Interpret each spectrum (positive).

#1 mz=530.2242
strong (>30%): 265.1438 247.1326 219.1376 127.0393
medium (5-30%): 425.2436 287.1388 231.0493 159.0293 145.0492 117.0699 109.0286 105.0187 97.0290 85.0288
C24H36NO12+; most likely C24H32O12 as [M+NH4]+. No structure assigned. (p = 0.76). RT = 372 s.
Peaks: 265.1438 C15H21O4+; 247.1326 C15H19O3+; 231.0493 C9H11O7+; 219.1376 C14H19O2+; 159.0293 C6H7O5+; 145.0492 C6H9O4+; 127.0393 C6H7O3+; 117.0699 C9H9+; 109.0286 C6H5O2+; 105.0187 C3H5O4+; 97.0290 C5H5O2+; 85.0288 C4H5O2+

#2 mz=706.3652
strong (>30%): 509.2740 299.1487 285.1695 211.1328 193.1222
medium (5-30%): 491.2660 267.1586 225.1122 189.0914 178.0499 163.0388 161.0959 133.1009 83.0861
Tentatively the lipid MGDG 24:5;O5 (C33H52O15, [M+NH4]+). (p = 0.65). RT = 360 s.
Peaks: 509.2740 C27H41O9+; 299.1487 C15H23O6+; 285.1695 C15H25O5+; 267.1586 C15H23O4+; 225.1122 C12H17O4+; 211.1328 C12H19O3+; 193.1222 C12H17O2+; 189.0914 C12H13O2+; 178.0499 C9H8NO3+; 163.0388 C9H7O3+; 161.0959 C11H13O+; 133.1009 C10H13+; 83.0861 C6H11+

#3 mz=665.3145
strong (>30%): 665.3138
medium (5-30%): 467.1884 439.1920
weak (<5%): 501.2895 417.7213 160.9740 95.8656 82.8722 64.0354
Best ion formula, uncertain: C32H50NaO13+. (p = 0.85). RT = 420 s.
Ranked candidates for C32H50O13 [M+Na]+: 0.15 Steviolbioside, C=C1CC23CCC4C(C)(C(=O)O)CCCC4(C)C2CCC1(OC1OC(CO)C(O)C(O)C1OC1OC(CO)C(O)C(O)C1O)C3; 0.85 something else
Peaks: 665.3138 C32H50NaO13+ precursor; 501.2895 C22H45O12+; 467.1884 C21H32NaO10+; 439.1920 C20H32NaO9+

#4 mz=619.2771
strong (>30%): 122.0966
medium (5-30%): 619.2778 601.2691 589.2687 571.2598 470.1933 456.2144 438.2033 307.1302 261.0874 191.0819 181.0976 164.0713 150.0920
C33H39N4O8+; most likely C33H38N4O8 as [M+H]+. No structure assigned. (p = 0.84). RT = 367 s.
Peaks: 619.2778 C33H39N4O8+ precursor; 589.2687 C32H37N4O7+ loss of CH2O; 470.1933 C24H28N3O7+; 438.2033 C24H28N3O5+; 307.1302 C15H19N2O5+; 261.0874 C13H13N2O4+; 191.0819 C10H11N2O2+; 181.0976 C9H13N2O2+; 164.0713 C9H10NO2+; 150.0920 C9H12NO+; 122.0966 C8H12N+

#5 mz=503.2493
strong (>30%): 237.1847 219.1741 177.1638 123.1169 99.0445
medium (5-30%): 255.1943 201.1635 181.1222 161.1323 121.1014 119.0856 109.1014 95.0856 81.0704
Best ion formula, uncertain: C24H39O11+. (p = 0.80). RT = 365 s.
Peaks: 255.1943 C15H27O3+; 237.1847 C15H25O2+; 219.1741 C15H23O+; 201.1635 C15H21+; 181.1222 C11H17O2+; 177.1638 C13H21+; 161.1323 C12H17+; 123.1169 C9H15+; 121.1014 C9H13+; 119.0856 C9H11+; 109.1014 C8H13+; 99.0445 C5H7O2+; 95.0856 C7H11+; 81.0704 C6H9+

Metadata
Species: Neoblechnum brasiliense
Mass spectrometer: Orbitrap Fusion
Setting: botanical garden, adult live plants
Material: leaf
Data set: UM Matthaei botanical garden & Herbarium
